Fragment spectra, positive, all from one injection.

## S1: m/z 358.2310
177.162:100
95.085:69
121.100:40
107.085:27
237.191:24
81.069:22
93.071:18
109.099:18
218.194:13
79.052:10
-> Small ions: 121.100 C9H13+, 107.085 C8H11+, 95.085 C7H11+, 81.069 C6H9+. Formula: undetermined. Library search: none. Elutes at 5.7 min.

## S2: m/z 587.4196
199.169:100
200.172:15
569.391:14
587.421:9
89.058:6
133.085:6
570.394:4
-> Ranked ion formulas (unconfirmed): C30H59N4O5S+, score 0.09. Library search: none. Elutes at 5.6 min.

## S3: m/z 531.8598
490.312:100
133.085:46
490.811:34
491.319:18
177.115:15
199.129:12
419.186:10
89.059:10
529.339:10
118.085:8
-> Small ions: 89.059 C4H9O2+. Formula: undetermined. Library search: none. Elutes at 5.7 min.

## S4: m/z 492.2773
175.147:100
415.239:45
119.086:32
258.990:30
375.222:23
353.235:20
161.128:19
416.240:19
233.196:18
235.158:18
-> Best ion formula, uncertain: C23H42NO10+. A better scan would help confirm this. Elutes at 5.5 min.

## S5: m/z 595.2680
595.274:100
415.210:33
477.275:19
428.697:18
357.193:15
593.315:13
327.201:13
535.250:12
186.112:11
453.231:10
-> Best ion formula, uncertain: C28H44NaO12+. A better scan would help confirm this. Elutes at 5.5 min.

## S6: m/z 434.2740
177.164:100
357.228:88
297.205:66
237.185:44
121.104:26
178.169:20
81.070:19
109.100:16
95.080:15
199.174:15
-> C21H40NO8+; most likely C21H36O8 as [M+NH4]+. No structure assigned. A better scan would help confirm this. Confidence 0.92. Elutes at 5.7 min.
Possible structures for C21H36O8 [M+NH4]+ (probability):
[7-acetyloxy-4,4-bis(3-acetyloxypropyl)heptyl] acetate, CC(=O)OCCCC(CCCOC(C)=O)(CCCOC(C)=O)CCCOC(C)=O 18%
[(2S,3S,4R)-2,3,4-triacetyloxytridecyl] acetate, CCCCCCCCCC(OC(C)=O)C(OC(C)=O)C(COC(C)=O)OC(C)=O 3%
other 79%
Peak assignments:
81.070 C6H9+
177.164 C13H21+
237.185 C15H25O2+
297.205 C17H29O4+
357.228 C19H33O6+ (loss of C2H7NO2)

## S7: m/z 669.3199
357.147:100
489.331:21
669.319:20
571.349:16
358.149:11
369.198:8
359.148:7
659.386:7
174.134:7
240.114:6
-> Formula: undetermined. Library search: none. Elutes at 5.2 min.

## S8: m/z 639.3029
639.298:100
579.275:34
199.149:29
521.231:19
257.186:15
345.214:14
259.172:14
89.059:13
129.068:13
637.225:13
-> Best ion formula, uncertain: C30H48NaO13+. A better scan would help confirm this. Confidence 0.52. Elutes at 5.3 min.
Peak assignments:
89.059 C4H9O2+
199.149 C15H19+
257.186 C16H26NaO+
521.231 C25H38NaO10+
579.275 C28H44NaO11+ (loss of C2H4O2)
639.298 C30H48NaO13+ precursor

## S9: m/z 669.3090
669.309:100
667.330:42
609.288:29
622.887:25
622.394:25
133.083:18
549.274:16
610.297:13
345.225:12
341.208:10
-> Best ion formula, uncertain: C31H50NaO14+. A better scan would help confirm this. Elutes at 5.7 min.

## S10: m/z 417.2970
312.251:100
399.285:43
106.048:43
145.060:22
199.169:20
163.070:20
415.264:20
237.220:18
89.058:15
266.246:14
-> C21H41N2O6+; most likely C21H40N2O6 as [M+H]+. No structure assigned. Confidence 0.86. Elutes at 5.6 min.
Possible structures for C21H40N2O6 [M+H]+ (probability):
CCCCCCCCCCCCCC(O)CC(=O)NCC(=O)NC(CO)C(=O)O (in silico) 17%
CC(C)CCCCCCCCCCC(O)CC(=O)NCC(=O)NC(CO)C(=O)O (in silico) 4%
other 79%
Peak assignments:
145.060 C5H9N2O3+
199.169 C12H23O2+
237.220 C16H29O+
266.246 C17H32NO+
312.251 C18H34NO3+
399.285 C21H39N2O5+ (loss of H2O)

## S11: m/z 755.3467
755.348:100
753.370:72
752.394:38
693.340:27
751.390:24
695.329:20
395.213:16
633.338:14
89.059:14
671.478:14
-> Best ion formula, uncertain: C35H56NaO16+. Another ion of the same compound would help confirm this. Elutes at 5.7 min.

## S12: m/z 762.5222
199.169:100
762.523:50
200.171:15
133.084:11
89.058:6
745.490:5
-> [M+NH4]+ of C36H72O15, probably CCCCCCCCCC(=O)OCCOCCOCCOCCOCCOCCOCCOCCOCCOCCOCCOCCOCCO. Confidence 0.73. Elutes at 5.6 min.
Possible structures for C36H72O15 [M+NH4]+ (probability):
CCCCCCCCCC(=O)OCCOCCOCCOCCOCCOCCOCCOCCOCCOCCOCCOCCOCCO 73%
other 27%
Peak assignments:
199.169 C12H23O2+ (*CCOC(=O)CCCCCCCCC)
745.490 C36H73O15+ (loss of NH3)
762.523 C36H76NO15+ precursor

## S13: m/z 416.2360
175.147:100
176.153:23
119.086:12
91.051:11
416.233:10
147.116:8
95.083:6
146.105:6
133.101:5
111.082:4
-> Tentatively Cc1cc(C(C)(C)C)cc(C)c1CN1CCN(c2ccc(S(N)(=O)=O)cc2)CC1 (C23H33N3O2S, [M+H]+). Confidence 0.50. Elutes at 5.4 min.
Possible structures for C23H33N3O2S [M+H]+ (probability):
Cc1cc(C(C)(C)C)cc(C)c1CN1CCN(c2ccc(S(N)(=O)=O)cc2)CC1 50%
other 50%
Peak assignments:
91.051 C2H7N2O2+
119.086 C9H11+
133.101 C10H13+
147.116 C11H15+
175.147 C13H19+
416.233 C23H34N3O2S+ precursor

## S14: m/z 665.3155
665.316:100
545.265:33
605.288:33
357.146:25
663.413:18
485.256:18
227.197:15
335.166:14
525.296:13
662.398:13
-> Best ion formula, uncertain: C32H50NaO13+. A better scan would help confirm this. Elutes at 5.5 min.

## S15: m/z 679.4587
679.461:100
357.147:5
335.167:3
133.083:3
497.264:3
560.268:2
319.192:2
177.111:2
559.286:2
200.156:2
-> Best ion formula, uncertain: C33H68NaO12+. Another ion of the same compound would help confirm this. Elutes at 5.3 min.

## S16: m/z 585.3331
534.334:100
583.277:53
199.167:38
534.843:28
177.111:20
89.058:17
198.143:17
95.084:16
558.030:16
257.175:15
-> Formula: undetermined. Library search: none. Elutes at 5.7 min.

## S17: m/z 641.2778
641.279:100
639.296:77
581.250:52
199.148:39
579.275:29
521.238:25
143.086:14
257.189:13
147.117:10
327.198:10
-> Small ions: 147.117 C11H15+, 143.086 C11H11+. Formula: undetermined. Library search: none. Elutes at 5.3 min.

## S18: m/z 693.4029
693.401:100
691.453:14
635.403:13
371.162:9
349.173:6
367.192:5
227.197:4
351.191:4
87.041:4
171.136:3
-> Best ion formula, uncertain: C32H62NaO14+. Another ion of the same compound would help confirm this. Elutes at 5.7 min.

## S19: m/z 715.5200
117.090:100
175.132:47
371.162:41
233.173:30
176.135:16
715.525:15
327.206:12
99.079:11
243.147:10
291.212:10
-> Best ion formula, uncertain: C36H75O13+. Elutes at 5.6 min.

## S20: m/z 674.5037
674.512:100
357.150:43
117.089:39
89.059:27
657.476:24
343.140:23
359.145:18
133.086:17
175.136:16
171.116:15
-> Precursor loses NH3 to 657.476. Small ions: 133.086 C6H13O3+, 89.059 C4H9O2+. Often a marker: 133.086 (polyethylene glycol unit), 89.059 (polyethylene glycol unit); isomers are possible. Formula: undetermined. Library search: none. Elutes at 5.3 min.

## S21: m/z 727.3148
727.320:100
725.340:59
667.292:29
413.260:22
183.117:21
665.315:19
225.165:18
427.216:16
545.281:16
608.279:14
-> Precursor loses C2H4O2 to 667.292. Formula: undetermined. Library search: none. Elutes at 5.4 min.

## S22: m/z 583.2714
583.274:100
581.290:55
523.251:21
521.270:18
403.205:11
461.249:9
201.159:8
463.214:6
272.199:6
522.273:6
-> Best ion formula, uncertain: C27H44NaO12+. A better scan would help confirm this. Elutes at 5.4 min.

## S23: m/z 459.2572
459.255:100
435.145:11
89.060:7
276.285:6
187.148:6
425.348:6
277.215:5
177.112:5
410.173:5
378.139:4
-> Ion formula C21H40NaO9+; adduct and structure open. Another ion of the same compound would help confirm this. Elutes at 5.4 min.

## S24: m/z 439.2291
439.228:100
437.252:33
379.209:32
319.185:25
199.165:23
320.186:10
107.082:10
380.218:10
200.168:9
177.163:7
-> Ion formula C21H36NaO8+; adduct and structure open. A better scan would help confirm this. Elutes at 5.7 min.

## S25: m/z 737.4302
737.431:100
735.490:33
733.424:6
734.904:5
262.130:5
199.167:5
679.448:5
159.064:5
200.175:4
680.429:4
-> Ion formula C34H66NaO15+; adduct and structure open. Another ion of the same compound would help confirm this. Elutes at 5.7 min.

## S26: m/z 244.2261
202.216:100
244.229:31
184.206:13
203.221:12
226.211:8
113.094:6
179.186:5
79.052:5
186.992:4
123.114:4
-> C14H30NO2+; most likely C14H29NO2 as [M+H]+. No structure assigned. A better scan would help confirm this. Confidence 0.79. Elutes at 5.3 min.
Peak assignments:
184.206 C12H26N+ (loss of C2H4O2)
202.216 C12H28NO+ (loss of C2H2O)
244.229 C14H30NO2+ precursor

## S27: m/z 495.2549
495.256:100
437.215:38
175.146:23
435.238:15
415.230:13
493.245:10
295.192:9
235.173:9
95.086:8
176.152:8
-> Best ion formula, uncertain: C24H40NaO9+. A better scan would help confirm this. Confidence 0.80. Elutes at 5.3 min.
Peak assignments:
95.086 C7H11+
435.238 C24H35O7+ (loss of H5NaO2)
495.256 C24H40NaO9+ precursor

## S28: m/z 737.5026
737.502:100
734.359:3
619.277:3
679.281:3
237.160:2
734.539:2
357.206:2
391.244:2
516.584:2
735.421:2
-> Best ion formula, uncertain: C36H74NaO13+. Another ion of the same compound would help confirm this. Elutes at 5.5 min.

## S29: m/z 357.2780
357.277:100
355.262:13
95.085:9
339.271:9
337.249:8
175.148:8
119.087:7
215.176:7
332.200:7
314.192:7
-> Ion formula C24H37O2+; adduct and structure open. Elutes at 5.4 min.

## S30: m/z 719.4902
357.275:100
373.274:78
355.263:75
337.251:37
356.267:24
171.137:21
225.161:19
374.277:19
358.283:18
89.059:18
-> Small ions: 89.059 C4H9O2+. Often a marker: 89.059 (polyethylene glycol unit); isomers are possible. Formula: undetermined. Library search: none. Elutes at 5.4 min.

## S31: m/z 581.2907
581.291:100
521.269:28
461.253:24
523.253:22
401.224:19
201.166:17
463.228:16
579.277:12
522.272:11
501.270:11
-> Best ion formula, uncertain: C28H46NaO11+. A better scan would help confirm this. Elutes at 5.5 min.

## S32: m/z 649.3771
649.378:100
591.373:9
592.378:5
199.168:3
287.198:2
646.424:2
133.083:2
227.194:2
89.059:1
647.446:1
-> Best ion formula, uncertain: C30H58NaO13+. A better scan would help confirm this. Confidence 0.77. Elutes at 5.6 min.
Peak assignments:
89.059 C4H9O2+
199.168 C12H23O2+
649.378 C30H58NaO13+ precursor

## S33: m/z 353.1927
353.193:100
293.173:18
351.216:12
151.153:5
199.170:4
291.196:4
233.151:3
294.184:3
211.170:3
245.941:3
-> Best ion formula, uncertain: C17H30NaO6+. Elutes at 5.6 min.

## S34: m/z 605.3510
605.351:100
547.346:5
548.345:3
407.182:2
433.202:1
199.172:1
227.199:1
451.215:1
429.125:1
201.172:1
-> Ion formula C28H54NaO12+; adduct and structure open. A better scan would help confirm this. Elutes at 5.6 min.

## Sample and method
Sample origin: Homo sapiens
Acquired on: maXis
Study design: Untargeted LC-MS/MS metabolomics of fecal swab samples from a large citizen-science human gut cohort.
Material: feces
Clinical group: unhealthy (not otherwise specified)
Extract: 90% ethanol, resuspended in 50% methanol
Project: AmericanGut3K dataset
